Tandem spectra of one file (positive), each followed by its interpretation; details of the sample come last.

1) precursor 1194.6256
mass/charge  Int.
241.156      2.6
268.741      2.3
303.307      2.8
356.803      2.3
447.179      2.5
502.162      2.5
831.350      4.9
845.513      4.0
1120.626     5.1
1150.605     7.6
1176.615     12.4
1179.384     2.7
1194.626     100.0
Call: Neutral losses: H2O to 1176.615, C2H2O3 to 1120.626. No formula scored well. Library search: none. Elutes at 6.5 min.

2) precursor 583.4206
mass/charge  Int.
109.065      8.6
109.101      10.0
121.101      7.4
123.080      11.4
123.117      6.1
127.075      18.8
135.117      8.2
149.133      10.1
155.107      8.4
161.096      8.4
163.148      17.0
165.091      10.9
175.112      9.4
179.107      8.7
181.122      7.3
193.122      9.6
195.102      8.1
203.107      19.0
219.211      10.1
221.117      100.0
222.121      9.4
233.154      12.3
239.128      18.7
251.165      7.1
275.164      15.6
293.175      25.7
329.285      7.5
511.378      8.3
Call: Tentative formulas, best first: C33H59O8+ (96% of fragment height). If right, neutral C33H58O8, [M+H]+. Assuming C33H59O8+: assigned ions: 511.378 C33H51O4+, 329.285 C23H37O+, 293.175 C17H25O4+, 275.164 C17H23O3+, 251.165 C15H23O3+, 239.128 C13H19O4+, 233.154 C15H21O2+, 221.117 C13H17O3+, 219.211 C16H27+, 203.107 C13H15O2+, 195.102 C11H15O3+, 193.122 C12H17O2+, 181.122 C11H17O2+, 179.107 C11H15O2+, 175.112 C12H15O+, 165.091 C10H13O2+, 163.148 C12H19+, 161.096 C11H13O+, 155.107 C9H15O2+, 149.133 C11H17+, 135.117 C10H15+, 127.075 C7H11O2+, 123.117 C9H15+, 123.080 C8H11O+, 121.101 C9H13+, 109.101 C8H13+, 109.065 C7H9O+. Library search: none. Elutes at 6.5 min.

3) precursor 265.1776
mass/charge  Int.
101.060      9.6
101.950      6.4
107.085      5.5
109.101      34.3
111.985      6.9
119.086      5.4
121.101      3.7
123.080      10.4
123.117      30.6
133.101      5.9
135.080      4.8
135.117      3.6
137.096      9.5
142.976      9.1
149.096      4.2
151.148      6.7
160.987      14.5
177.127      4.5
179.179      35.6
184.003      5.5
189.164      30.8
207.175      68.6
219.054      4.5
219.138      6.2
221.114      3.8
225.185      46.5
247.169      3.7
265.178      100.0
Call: Fragments with one fitting formula: 151.148 C11H19+, 123.117 C9H15+, 109.101 C8H13+, 101.060 C5H9O2+. Tentative formulas, best first: C14H26NaO3+ (78% of fragment height). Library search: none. Elutes at 6.5 min.

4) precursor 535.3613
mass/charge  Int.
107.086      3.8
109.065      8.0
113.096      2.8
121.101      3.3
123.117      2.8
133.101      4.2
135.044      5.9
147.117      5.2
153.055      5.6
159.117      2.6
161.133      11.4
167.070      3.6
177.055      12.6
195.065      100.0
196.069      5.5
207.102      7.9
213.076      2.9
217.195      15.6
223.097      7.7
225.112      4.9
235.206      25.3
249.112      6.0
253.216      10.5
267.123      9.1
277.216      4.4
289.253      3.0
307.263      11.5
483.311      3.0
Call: Fragments with one fitting formula: 161.133 C12H17+, 153.055 C8H9O3+, 147.117 C11H15+, 109.065 C7H9O+. Tentative formulas, best first: C31H51O7+ (96% of fragment height); C29H52NaO7+ (96% of fragment height). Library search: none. Elutes at 6.6 min.

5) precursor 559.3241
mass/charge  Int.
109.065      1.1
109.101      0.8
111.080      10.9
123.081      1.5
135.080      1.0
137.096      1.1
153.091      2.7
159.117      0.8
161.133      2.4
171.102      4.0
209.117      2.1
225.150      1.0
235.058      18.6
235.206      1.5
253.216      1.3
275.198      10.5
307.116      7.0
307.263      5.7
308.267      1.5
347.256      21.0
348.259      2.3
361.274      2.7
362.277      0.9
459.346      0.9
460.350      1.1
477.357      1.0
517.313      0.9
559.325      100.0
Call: Tentative composition C30H48NaO8+. Elutes at 6.6 min.
Peaks:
- m/z 109.065 C7H9O+
- m/z 111.080 C7H11O+
- m/z 123.081 C8H11O+
- m/z 135.080 C9H11O+
- m/z 137.096 C9H13O+
- m/z 153.091 C9H13O2+
- m/z 159.117 C12H15+
- m/z 161.133 C12H17+
- m/z 171.102 C9H15O3+
- m/z 209.117 C12H17O3+
- m/z 225.150 C13H21O3+
- m/z 235.058 C10H12NaO5+
- m/z 235.206 C16H27O+
- m/z 253.216 C16H29O2+
- m/z 275.198 C16H28NaO2+
- m/z 307.116 C14H20NaO6+
- m/z 307.263 C20H35O2+
- m/z 347.256 C20H36NaO3+
- m/z 361.274 C23H37O3+ loss of C7H11NaO5
- m/z 517.313 C28H46NaO7+ loss of C2H2O
- m/z 559.325 C30H48NaO8+ precursor

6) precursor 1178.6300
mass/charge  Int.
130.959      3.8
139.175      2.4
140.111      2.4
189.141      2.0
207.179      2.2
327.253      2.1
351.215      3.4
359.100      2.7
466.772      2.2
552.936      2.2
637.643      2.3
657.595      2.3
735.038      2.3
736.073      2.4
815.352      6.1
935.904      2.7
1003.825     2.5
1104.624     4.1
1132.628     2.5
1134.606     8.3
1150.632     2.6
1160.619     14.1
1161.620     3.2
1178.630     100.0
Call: Neutral losses: H2O to 1160.619, CH2O2 to 1132.628. No formula scored well. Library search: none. Elutes at 6.6 min.

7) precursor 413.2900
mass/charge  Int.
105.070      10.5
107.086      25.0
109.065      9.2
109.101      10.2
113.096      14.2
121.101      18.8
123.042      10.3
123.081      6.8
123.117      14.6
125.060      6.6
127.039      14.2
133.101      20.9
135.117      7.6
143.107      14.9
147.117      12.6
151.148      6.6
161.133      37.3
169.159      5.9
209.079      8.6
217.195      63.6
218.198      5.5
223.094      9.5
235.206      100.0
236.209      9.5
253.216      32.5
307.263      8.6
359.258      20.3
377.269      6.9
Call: Likely formula C23H40O6 ([M+H]+, ion C23H41O6+). Elutes at 6.6 min.
Peaks:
- m/z 105.070 C8H9+
- m/z 107.086 C8H11+
- m/z 109.065 C7H9O+
- m/z 109.101 C8H13+
- m/z 113.096 C7H13O+
- m/z 121.101 C9H13+
- m/z 123.081 C8H11O+
- m/z 123.117 C9H15+
- m/z 125.060 C7H9O2+
- m/z 127.039 C6H7O3+
- m/z 133.101 C10H13+
- m/z 135.117 C10H15+
- m/z 143.107 C8H15O2+
- m/z 147.117 C11H15+
- m/z 151.148 C11H19+
- m/z 161.133 C12H17+
- m/z 169.159 C11H21O+
- m/z 217.195 C16H25+ loss of C7H16O6
- m/z 235.206 C16H27O+ loss of C7H14O5
- m/z 253.216 C16H29O2+ loss of C7H12O4
- m/z 307.263 C20H35O2+ loss of C3H6O4
- m/z 359.258 C23H35O3+ loss of 3 H2O
- m/z 377.269 C23H37O4+ loss of 2 H2O

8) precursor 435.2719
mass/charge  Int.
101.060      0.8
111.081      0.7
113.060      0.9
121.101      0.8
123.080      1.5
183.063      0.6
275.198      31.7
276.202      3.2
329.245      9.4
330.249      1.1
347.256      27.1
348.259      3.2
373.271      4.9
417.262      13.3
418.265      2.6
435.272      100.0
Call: Tentative composition C23H40NaO6+. Elutes at 6.7 min.
Peaks:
- m/z 123.080 C8H11O+
- m/z 275.198 C16H28NaO2+ loss of C7H12O4
- m/z 329.245 C20H34NaO2+ loss of C3H6O4
- m/z 347.256 C20H36NaO3+ loss of C3H4O3
- m/z 373.271 C22H38NaO3+ loss of CH2O3
- m/z 417.262 C23H38NaO5+ loss of H2O
- m/z 435.272 C23H40NaO6+ precursor

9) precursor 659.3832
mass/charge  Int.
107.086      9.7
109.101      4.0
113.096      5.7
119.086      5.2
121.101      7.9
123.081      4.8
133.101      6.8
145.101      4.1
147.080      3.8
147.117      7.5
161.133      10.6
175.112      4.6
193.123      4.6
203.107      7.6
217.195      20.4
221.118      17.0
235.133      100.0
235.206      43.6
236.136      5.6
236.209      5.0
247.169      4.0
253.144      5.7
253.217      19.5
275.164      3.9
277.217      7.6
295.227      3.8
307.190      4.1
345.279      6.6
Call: Fragments with one fitting formula: 161.133 C12H17+, 147.117 C11H15+, 133.101 C10H13+, 121.101 C9H13+, 119.086 C9H11+, 113.096 C7H13O+, 107.086 C8H11+. Tentative formulas, best first: C34H59O10S+ (93% of fragment height). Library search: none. Elutes at 6.7 min.

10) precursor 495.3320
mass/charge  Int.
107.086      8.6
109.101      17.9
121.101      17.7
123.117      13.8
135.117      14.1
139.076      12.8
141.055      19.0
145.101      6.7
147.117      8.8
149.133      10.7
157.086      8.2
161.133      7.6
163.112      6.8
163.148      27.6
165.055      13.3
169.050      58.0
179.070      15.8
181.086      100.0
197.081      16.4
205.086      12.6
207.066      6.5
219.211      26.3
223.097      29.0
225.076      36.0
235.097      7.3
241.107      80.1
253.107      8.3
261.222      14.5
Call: Likely formula C28H46O7 ([M+H]+, ion C28H47O7+). Elutes at 6.8 min.
Peaks:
- m/z 107.086 C8H11+
- m/z 109.101 C8H13+
- m/z 121.101 C9H13+
- m/z 123.117 C9H15+
- m/z 135.117 C10H15+
- m/z 139.076 C8H11O2+
- m/z 141.055 C7H9O3+
- m/z 145.101 C11H13+
- m/z 147.117 C11H15+
- m/z 149.133 C11H17+
- m/z 157.086 C8H13O3+
- m/z 161.133 C12H17+
- m/z 163.112 C11H15O+
- m/z 163.148 C12H19+
- m/z 165.055 C9H9O3+
- m/z 169.050 C8H9O4+
- m/z 179.070 C10H11O3+
- m/z 181.086 C10H13O3+
- m/z 197.081 C10H13O4+
- m/z 205.086 C12H13O3+
- m/z 207.066 C11H11O4+
- m/z 219.211 C16H27+
- m/z 223.097 C12H15O4+
- m/z 225.076 C11H13O5+
- m/z 235.097 C13H15O4+
- m/z 241.107 C12H17O5+
- m/z 253.107 C13H17O5+
- m/z 261.222 C18H29O+

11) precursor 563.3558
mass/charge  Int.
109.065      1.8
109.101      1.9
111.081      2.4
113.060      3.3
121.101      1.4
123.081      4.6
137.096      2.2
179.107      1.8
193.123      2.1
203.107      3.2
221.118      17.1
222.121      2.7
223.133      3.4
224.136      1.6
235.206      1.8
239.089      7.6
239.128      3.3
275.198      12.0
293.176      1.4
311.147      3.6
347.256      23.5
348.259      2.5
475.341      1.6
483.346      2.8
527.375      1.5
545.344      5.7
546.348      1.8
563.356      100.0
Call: Tentative composition C30H52NaO8+. Elutes at 6.8 min.
Peaks:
- m/z 109.065 C7H9O+
- m/z 109.101 C8H13+
- m/z 111.081 C7H11O+
- m/z 113.060 C6H9O2+
- m/z 121.101 C9H13+
- m/z 123.081 C8H11O+
- m/z 137.096 C9H13O+
- m/z 179.107 C11H15O2+
- m/z 193.123 C12H17O2+
- m/z 203.107 C13H15O2+
- m/z 221.118 C13H17O3+
- m/z 223.133 C13H19O3+
- m/z 235.206 C16H27O+
- m/z 239.089 C10H16NaO5+
- m/z 239.128 C13H19O4+
- m/z 275.198 C16H28NaO2+
- m/z 293.176 C17H25O4+
- m/z 311.147 C14H24NaO6+
- m/z 347.256 C20H36NaO3+
- m/z 483.346 C29H48NaO4+ loss of CH4O4
- m/z 545.344 C30H50NaO7+ loss of H2O
- m/z 563.356 C30H52NaO8+ precursor

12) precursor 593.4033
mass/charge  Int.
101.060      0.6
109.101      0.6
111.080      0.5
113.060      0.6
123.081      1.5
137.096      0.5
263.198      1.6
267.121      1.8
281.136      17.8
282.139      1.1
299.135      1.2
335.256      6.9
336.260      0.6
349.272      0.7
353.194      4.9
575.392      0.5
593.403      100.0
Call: Fragments with one fitting formula: 123.081 C8H11O+. No formula scored well. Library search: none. Elutes at 6.9 min.

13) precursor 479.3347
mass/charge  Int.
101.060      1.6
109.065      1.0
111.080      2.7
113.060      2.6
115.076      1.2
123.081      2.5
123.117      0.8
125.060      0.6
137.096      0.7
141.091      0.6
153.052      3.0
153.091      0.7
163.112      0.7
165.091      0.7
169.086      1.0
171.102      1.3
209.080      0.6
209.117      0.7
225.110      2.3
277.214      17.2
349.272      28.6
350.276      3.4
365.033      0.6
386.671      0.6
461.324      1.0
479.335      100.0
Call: Tentative composition C26H48NaO6+. Elutes at 6.9 min.
Ranked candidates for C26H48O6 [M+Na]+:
- ascr#35, CC(CCCCCCCCCCCCCCCC=CC(=O)O)OC1OC(C)C(O)CC1O: 0.18
- none of these: 0.82
Peaks:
- m/z 101.060 C5H9O2+
- m/z 111.080 C7H11O+
- m/z 113.060 C6H9O2+
- m/z 115.076 C6H11O2+
- m/z 123.081 C8H11O+
- m/z 153.052 C6H10NaO3+
- m/z 171.102 C9H15O3+
- m/z 225.110 C10H18NaO4+
- m/z 277.214 C16H30NaO2+
- m/z 349.272 C20H38NaO3+ loss of C6H10O3
- m/z 479.335 C26H48NaO6+ precursor

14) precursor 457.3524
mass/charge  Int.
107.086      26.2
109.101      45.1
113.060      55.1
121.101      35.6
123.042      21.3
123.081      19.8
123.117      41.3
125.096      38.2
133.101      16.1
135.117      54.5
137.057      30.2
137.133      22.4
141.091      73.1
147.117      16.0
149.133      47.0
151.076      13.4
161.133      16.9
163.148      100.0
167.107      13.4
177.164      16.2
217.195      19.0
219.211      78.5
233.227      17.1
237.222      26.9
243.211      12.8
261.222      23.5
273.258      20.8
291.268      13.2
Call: Tentative composition C26H49O6+. Another ion of the same compound would help confirm this. Elutes at 6.9 min.
Peaks:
- m/z 107.086 C8H11+
- m/z 109.101 C8H13+
- m/z 113.060 C6H9O2+
- m/z 121.101 C9H13+
- m/z 123.081 C8H11O+
- m/z 123.117 C9H15+
- m/z 125.096 C8H13O+
- m/z 133.101 C10H13+
- m/z 135.117 C10H15+
- m/z 137.133 C10H17+
- m/z 141.091 C8H13O2+
- m/z 147.117 C11H15+
- m/z 149.133 C11H17+
- m/z 151.076 C9H11O2+
- m/z 161.133 C12H17+
- m/z 163.148 C12H19+
- m/z 167.107 C10H15O2+
- m/z 177.164 C13H21+
- m/z 217.195 C16H25+
- m/z 219.211 C16H27+
- m/z 233.227 C17H29+
- m/z 237.222 C16H29O+
- m/z 243.211 C18H27+
- m/z 291.268 C20H35O+ loss of C6H14O5

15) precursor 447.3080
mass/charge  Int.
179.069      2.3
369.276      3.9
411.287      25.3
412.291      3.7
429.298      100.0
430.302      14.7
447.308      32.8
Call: Likely formula C25H44O5 ([M+Na]+, ion C25H44NaO5+). A better scan would help confirm this. Elutes at 6.9 min.
Peaks:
- m/z 429.298 C25H42NaO4+ loss of H2O
- m/z 447.308 C25H44NaO5+ precursor

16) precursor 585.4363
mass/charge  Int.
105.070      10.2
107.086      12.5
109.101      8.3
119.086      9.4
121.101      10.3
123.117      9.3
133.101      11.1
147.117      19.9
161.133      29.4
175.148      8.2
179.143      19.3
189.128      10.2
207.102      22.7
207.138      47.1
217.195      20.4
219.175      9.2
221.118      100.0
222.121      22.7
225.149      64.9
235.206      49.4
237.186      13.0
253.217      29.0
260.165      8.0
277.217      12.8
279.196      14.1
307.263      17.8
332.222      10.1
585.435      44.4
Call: Tentative composition C33H61O8+. Elutes at 7.0 min.
Peaks:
- m/z 105.070 C8H9+
- m/z 107.086 C8H11+
- m/z 109.101 C8H13+
- m/z 119.086 C9H11+
- m/z 121.101 C9H13+
- m/z 123.117 C9H15+
- m/z 133.101 C10H13+
- m/z 147.117 C11H15+
- m/z 161.133 C12H17+
- m/z 175.148 C13H19+
- m/z 179.143 C12H19O+
- m/z 189.128 C13H17O+
- m/z 207.102 C12H15O3+
- m/z 207.138 C13H19O2+
- m/z 217.195 C16H25+
- m/z 219.175 C15H23O+
- m/z 221.118 C13H17O3+
- m/z 225.149 C13H21O3+
- m/z 235.206 C16H27O+
- m/z 237.186 C15H25O2+
- m/z 253.217 C16H29O2+
- m/z 277.217 C18H29O2+
- m/z 279.196 C17H27O3+
- m/z 307.263 C20H35O2+
- m/z 585.435 C33H61O8+ precursor

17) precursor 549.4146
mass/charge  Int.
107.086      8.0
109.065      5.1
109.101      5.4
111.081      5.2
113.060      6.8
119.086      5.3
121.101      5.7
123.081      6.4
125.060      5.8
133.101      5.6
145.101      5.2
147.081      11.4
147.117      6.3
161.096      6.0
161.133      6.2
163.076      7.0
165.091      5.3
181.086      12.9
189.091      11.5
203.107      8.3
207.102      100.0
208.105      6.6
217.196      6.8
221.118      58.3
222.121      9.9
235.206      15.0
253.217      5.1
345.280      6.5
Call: Tentative composition C33H57O6+. Elutes at 7.0 min.
Peaks:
- m/z 107.086 C8H11+
- m/z 109.065 C7H9O+
- m/z 109.101 C8H13+
- m/z 111.081 C7H11O+
- m/z 113.060 C6H9O2+
- m/z 119.086 C9H11+
- m/z 121.101 C9H13+
- m/z 123.081 C8H11O+
- m/z 125.060 C7H9O2+
- m/z 133.101 C10H13+
- m/z 145.101 C11H13+
- m/z 147.081 C10H11O+
- m/z 147.117 C11H15+
- m/z 161.096 C11H13O+
- m/z 161.133 C12H17+
- m/z 163.076 C10H11O2+
- m/z 165.091 C10H13O2+
- m/z 181.086 C10H13O3+
- m/z 189.091 C12H13O2+
- m/z 203.107 C13H15O2+
- m/z 207.102 C12H15O3+
- m/z 217.196 C16H25+
- m/z 221.118 C13H17O3+
- m/z 235.206 C16H27O+
- m/z 253.217 C16H29O2+
- m/z 345.280 C23H37O2+

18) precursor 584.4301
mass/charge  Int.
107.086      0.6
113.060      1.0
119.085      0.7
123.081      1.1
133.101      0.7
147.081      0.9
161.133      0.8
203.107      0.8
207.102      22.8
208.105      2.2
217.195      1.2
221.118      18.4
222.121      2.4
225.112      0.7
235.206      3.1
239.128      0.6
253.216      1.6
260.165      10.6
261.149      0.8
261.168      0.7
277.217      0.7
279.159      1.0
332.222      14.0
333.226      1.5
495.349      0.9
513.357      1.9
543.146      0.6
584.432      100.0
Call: Tentative formulas, best first: C36H58NO5+ (85% of fragment height). Assuming C36H58NO5+: assigned ions: 513.357 C32H49O5+, 332.222 C20H30NO3+, 279.159 C16H23O4+, 260.165 C16H22NO2+, 253.216 C16H29O2+, 235.206 C16H27O+, 221.118 C13H17O3+, 217.195 C16H25+, 207.102 C12H15O3+, 123.081 C8H11O+, 113.060 C6H9O2+. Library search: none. Elutes at 7.0 min.

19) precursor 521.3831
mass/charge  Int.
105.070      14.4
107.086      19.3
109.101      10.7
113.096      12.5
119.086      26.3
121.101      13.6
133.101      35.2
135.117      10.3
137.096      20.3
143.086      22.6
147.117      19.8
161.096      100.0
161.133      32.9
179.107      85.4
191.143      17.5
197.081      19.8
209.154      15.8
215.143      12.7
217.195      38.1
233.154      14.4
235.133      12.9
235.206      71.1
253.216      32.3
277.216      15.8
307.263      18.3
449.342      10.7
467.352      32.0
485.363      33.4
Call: Tentative composition C31H53O6+. Elutes at 7.0 min.
Peaks:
- m/z 105.070 C8H9+
- m/z 107.086 C8H11+
- m/z 109.101 C8H13+
- m/z 113.096 C7H13O+
- m/z 119.086 C9H11+
- m/z 121.101 C9H13+
- m/z 133.101 C10H13+
- m/z 135.117 C10H15+
- m/z 137.096 C9H13O+
- m/z 143.086 C11H11+
- m/z 147.117 C11H15+
- m/z 161.096 C11H13O+
- m/z 161.133 C12H17+
- m/z 179.107 C11H15O2+
- m/z 191.143 C13H19O+
- m/z 197.081 C10H13O4+
- m/z 209.154 C13H21O2+
- m/z 215.143 C15H19O+
- m/z 217.195 C16H25+
- m/z 233.154 C15H21O2+
- m/z 235.133 C14H19O3+
- m/z 235.206 C16H27O+
- m/z 253.216 C16H29O2+
- m/z 277.216 C18H29O2+
- m/z 307.263 C20H35O2+
- m/z 449.342 C31H45O2+ loss of H8O4
- m/z 467.352 C31H47O3+ loss of 3 H2O
- m/z 485.363 C31H49O4+ loss of 2 H2O

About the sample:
Source: Variovorax sp. YR750
Instrument: Q Exactive
Extract: methanol-water (1:1)
Strain: Variovorax sp. YR750
Medium: R2A
Material: culture supernatant
Method: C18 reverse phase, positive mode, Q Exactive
Title: Populus trees 153 microbial isolates
